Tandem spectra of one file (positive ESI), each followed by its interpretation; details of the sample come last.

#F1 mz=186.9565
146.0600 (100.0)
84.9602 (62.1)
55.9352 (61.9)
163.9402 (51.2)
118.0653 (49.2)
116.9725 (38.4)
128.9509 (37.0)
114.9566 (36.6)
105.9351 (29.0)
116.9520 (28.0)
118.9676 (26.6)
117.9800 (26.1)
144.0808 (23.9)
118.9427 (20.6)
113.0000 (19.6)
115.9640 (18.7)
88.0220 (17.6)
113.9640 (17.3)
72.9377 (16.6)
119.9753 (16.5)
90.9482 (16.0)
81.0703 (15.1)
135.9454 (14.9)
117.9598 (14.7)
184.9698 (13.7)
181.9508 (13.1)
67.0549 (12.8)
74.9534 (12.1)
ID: Likely inorganic or metal-containing ion. Elutes at 68 s.

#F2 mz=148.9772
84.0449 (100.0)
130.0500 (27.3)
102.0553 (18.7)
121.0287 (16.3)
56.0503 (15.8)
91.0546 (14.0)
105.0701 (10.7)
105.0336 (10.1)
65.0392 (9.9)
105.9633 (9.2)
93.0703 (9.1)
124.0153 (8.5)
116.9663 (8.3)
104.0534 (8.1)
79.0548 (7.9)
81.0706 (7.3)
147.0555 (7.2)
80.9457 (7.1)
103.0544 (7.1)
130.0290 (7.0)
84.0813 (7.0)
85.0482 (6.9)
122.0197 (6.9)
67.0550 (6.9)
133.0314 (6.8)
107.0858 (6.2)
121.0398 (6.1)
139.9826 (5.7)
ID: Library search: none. No formula scored well. Elutes at 68 s.

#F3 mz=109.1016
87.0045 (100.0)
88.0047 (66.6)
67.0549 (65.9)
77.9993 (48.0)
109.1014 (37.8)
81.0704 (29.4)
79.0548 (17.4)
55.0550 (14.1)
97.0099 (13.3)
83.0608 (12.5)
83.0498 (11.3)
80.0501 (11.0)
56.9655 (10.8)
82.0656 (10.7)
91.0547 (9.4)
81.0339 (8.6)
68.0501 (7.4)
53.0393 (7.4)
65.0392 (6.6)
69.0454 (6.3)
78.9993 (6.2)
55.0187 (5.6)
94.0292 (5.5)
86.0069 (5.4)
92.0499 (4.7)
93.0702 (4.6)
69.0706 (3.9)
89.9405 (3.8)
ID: Composition C8H13+; not identified further. Possibly formed in the source. Some main peaks are unassigned, so the spectrum may be mixed. Elutes at 69 s.

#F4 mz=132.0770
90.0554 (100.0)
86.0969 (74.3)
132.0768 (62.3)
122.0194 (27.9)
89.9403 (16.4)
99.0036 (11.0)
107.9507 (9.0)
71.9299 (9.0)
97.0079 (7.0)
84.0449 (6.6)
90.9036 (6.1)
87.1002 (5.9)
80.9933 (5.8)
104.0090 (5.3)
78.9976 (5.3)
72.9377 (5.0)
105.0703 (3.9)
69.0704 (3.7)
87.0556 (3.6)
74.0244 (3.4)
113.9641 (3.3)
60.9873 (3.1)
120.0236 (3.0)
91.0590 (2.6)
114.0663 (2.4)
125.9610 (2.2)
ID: [M+H]+ of C4H9N3O2, probably Creatine, CN(CC(=O)O)C(=N)N. Elutes at 69 s.

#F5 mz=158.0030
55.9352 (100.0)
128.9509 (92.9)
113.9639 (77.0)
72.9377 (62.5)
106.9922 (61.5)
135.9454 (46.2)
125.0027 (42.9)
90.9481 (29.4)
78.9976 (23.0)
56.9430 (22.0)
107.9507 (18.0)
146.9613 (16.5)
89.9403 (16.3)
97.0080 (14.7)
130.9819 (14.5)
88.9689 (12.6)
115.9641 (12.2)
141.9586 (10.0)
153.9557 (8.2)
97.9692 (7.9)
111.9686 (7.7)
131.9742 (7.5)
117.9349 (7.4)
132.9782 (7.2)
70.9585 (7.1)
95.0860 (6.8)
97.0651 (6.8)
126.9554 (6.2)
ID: Likely inorganic or metal-containing ion. Elutes at 70 s.

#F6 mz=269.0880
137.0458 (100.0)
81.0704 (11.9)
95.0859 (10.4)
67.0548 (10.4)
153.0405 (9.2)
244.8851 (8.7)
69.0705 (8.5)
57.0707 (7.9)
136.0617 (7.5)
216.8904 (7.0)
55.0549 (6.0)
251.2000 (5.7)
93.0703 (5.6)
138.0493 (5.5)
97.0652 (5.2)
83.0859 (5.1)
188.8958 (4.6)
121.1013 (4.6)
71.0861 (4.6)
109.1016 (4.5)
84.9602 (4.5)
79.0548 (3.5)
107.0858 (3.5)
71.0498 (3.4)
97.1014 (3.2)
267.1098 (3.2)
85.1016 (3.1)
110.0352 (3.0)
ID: [M+H]+ of C10H12N4O5, probably Inosine, O=c1nc[nH]c2c1ncn2C1OC(CO)C(O)C1O. Elutes at 70 s.
Chance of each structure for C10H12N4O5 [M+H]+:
Inosine, O=c1nc[nH]c2c1ncn2C1OC(CO)C(O)C1O, p=0.73
Allopurinol riboside, OCC1OC(n2ncc3c(O)ncnc32)C(O)C1O, p=0.06
something else, p=0.21
Fragment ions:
55.0549: C4H7+
57.0707: C4H9+
67.0548: C5H7+
69.0705: C5H9+
81.0704: C6H9+ (C4H4N4O5 lost)
83.0859: C6H11+ (C4H2N4O5 lost)
93.0703: C7H9+ (C3H4N4O5 lost)
95.0859: C7H11+ (C3H2N4O5 lost)
97.0652: C6H9O+ (C4H4N4O4 lost)
109.1016: C8H13+ (C2N4O5 lost)
136.0617: C4H10NO4+ (C6H3N3O lost)
137.0458: C5H5N4O+ from *n1cnc2c(=O)nc[nH]c21
153.0405: C5H5N4O2+ (C5H8O3 lost)

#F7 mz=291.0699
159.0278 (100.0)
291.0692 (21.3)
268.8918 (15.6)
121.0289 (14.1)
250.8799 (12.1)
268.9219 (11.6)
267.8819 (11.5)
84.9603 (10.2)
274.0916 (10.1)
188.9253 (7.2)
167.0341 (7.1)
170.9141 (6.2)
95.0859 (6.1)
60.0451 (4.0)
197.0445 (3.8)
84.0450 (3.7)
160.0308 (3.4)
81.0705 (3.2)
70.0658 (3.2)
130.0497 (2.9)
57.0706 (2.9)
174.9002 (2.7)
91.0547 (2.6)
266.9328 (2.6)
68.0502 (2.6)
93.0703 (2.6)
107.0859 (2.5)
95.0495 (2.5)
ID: Tentatively Inosine, O=c1nc[nH]c2c1ncn2C1OC(CO)C(O)C1O or a related isomer (C10H12N4O5, [M+Na]+). A better scan would help confirm this. Elutes at 71 s.
Chance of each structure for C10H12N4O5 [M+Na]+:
Inosine, O=c1nc[nH]c2c1ncn2C1OC(CO)C(O)C1O, p=0.25
O=C1N=CN=C2C1C=NN2C1OC(CO)C(O)C1O, p=0.04
something else, p=0.71
Fragment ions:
60.0451: C2H6NO+
95.0859: C7H11+ (C3HN4NaO5 lost)
121.0289: C7H5O2+ (C3H7N4NaO3 lost)
159.0278: C5H4N4NaO+ (C5H8O4 lost)
291.0692: precursor

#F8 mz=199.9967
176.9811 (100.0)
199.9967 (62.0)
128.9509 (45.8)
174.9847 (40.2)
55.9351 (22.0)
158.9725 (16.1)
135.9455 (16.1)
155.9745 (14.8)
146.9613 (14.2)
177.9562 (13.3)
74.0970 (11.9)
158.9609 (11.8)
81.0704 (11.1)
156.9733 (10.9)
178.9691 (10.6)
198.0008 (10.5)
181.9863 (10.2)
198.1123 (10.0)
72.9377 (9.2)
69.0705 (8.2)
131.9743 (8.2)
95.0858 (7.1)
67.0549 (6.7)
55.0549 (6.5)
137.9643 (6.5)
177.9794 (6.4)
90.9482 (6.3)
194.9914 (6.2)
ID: Likely inorganic or metal-containing ion. Elutes at 71 s.

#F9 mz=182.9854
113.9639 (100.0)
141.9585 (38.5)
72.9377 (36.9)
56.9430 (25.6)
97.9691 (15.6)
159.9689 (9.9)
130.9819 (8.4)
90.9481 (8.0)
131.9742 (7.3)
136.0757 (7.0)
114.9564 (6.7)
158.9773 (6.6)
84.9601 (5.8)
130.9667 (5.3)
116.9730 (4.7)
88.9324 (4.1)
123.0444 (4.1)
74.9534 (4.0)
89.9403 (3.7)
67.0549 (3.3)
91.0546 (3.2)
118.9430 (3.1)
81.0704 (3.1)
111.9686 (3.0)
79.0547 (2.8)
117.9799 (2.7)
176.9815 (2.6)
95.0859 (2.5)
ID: Likely inorganic or metal-containing ion. Elutes at 71 s.

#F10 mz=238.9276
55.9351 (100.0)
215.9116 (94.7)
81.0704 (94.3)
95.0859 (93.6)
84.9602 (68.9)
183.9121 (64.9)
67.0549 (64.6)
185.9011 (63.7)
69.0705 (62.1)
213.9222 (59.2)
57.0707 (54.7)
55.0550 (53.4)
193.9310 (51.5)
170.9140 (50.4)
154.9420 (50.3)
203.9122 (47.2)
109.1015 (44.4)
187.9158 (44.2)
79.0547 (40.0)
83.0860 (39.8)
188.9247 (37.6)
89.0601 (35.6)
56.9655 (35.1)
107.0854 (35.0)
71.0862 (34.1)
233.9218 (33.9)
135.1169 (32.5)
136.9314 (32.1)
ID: Likely inorganic or metal-containing ion. A better scan would help confirm this. Elutes at 71 s.

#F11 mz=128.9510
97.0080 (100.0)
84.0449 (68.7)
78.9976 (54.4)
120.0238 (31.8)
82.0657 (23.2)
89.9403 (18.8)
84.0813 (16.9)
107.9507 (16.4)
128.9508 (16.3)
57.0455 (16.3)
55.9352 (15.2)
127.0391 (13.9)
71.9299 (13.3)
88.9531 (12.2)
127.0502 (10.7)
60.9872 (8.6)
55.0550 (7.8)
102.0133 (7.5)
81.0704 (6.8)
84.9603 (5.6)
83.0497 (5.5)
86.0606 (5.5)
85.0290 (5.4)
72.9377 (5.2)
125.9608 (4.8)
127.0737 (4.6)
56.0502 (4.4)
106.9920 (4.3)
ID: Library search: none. No formula scored well. Elutes at 72 s.

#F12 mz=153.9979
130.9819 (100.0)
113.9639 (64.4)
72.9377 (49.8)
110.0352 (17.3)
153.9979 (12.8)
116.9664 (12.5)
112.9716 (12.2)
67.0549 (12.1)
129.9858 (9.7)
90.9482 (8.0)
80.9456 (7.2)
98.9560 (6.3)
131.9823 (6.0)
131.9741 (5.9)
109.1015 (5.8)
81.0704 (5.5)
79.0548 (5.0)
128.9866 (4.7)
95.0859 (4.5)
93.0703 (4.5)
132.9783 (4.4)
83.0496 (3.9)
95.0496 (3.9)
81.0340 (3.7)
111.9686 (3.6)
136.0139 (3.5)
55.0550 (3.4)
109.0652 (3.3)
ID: Likely inorganic or metal-containing ion. A better scan would help confirm this. Elutes at 72 s.

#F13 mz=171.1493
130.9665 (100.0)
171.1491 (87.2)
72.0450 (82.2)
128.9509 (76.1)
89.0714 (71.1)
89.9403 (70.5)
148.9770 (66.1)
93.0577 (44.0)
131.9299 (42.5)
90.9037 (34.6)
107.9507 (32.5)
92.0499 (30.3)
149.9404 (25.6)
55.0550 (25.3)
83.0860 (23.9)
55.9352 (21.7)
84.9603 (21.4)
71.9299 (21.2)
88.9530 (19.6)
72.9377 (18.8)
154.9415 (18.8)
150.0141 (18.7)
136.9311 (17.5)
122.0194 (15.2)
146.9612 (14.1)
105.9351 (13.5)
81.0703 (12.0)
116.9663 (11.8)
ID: Ion formula probably C9H19N2O+. A better scan would help confirm this. Some main peaks are unassigned, so the spectrum may be mixed. Elutes at 72 s.

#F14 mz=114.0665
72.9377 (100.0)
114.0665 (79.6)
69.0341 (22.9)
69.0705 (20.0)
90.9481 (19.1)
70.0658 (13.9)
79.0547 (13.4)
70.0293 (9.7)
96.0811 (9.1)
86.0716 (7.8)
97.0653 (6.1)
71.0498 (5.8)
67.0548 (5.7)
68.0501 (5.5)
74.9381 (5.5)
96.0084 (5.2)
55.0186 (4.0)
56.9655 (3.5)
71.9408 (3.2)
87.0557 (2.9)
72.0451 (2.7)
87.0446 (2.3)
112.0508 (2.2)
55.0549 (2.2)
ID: Ion formula probably C4H8N3O+. Elutes at 72 s.

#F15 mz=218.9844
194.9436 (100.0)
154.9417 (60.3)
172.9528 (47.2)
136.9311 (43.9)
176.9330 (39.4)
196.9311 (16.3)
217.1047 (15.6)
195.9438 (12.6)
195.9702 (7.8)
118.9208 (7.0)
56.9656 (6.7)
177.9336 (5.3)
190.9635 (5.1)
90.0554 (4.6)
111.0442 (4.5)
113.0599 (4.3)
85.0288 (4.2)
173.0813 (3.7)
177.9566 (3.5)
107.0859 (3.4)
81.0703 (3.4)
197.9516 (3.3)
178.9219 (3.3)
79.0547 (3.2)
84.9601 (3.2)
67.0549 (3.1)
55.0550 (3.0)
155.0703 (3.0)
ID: Likely inorganic or metal-containing ion. Elutes at 72 s.

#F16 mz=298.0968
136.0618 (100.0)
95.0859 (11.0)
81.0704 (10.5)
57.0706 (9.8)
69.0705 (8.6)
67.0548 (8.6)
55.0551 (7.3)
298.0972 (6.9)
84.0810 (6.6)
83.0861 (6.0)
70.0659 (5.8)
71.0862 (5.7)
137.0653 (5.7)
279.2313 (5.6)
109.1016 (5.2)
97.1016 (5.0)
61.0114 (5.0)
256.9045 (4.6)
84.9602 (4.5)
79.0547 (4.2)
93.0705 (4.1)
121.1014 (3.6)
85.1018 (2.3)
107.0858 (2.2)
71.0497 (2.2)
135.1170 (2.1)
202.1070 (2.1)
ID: [M+H]+ of C11H15N5O3S, probably 5'-methylthioadenosine, CSCC1OC(n2cnc3c(N)ncnc32)C(O)C1O. Elutes at 73 s.
Chance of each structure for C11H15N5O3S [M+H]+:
5'-methylthioadenosine, CSCC1OC(n2cnc3c(N)ncnc32)C(O)C1O, p=0.79
something else, p=0.21
Fragment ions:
55.0551: C4H7+
57.0706: C4H9+
61.0114: C2H5S+
67.0548: C5H7+
69.0705: C5H9+
70.0659: C4H8N+
71.0862: C5H11+
79.0547: C6H7+
81.0704: C6H9+
83.0861: C6H11+
84.0810: C5H10N+
93.0705: C7H9+
95.0859: C7H11+
97.1016: C7H13+
109.1016: C8H13+ (C3H3N5O3S lost)
136.0618: C5H6N5+ protonated adenine
298.0972: precursor

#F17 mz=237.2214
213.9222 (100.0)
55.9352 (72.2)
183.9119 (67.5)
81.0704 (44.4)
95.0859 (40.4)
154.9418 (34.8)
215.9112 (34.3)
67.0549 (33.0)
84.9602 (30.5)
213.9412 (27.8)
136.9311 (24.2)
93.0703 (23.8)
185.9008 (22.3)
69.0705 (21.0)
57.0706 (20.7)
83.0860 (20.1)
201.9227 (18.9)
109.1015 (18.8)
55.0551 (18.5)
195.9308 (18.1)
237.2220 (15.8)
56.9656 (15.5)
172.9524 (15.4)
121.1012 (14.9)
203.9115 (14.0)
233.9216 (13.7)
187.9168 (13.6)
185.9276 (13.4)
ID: Ion formula probably C16H29O+. Some main peaks are unassigned, so the spectrum may be mixed. Elutes at 73 s.

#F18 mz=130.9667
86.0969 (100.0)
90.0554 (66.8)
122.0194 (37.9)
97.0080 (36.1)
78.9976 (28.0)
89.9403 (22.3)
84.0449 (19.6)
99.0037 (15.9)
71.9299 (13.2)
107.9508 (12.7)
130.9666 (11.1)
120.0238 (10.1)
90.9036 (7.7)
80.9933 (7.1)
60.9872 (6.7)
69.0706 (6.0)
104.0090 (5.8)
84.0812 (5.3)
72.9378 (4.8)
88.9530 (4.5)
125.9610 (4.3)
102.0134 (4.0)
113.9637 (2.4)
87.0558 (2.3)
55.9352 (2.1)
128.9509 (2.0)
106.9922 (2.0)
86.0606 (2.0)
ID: Probably not a sample metabolite as such: iron adduct ion, FeC2H5NO2+. A better scan would help confirm this. Elutes at 74 s.

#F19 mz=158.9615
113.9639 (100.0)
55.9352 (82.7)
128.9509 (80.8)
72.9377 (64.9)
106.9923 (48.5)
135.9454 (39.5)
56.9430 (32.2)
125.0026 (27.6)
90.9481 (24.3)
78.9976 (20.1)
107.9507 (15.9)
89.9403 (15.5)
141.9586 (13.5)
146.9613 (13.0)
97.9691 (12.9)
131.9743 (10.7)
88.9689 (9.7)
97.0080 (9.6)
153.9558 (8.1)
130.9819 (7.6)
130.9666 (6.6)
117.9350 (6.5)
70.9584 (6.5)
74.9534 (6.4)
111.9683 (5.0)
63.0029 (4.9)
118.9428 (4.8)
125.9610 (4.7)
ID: Likely inorganic or metal-containing ion. Elutes at 75 s.

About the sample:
Source: Mus musculus
Instrument: Q Exactive
Preparation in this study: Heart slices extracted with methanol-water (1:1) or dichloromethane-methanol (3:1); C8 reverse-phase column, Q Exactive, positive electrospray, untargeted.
Extract: methanol-water (1:1)
Method: C8 column, positive mode, Q Exactive
Material: heart slices
Latitude and longitude as deposited: 35.19 N, 97.44 W
Project: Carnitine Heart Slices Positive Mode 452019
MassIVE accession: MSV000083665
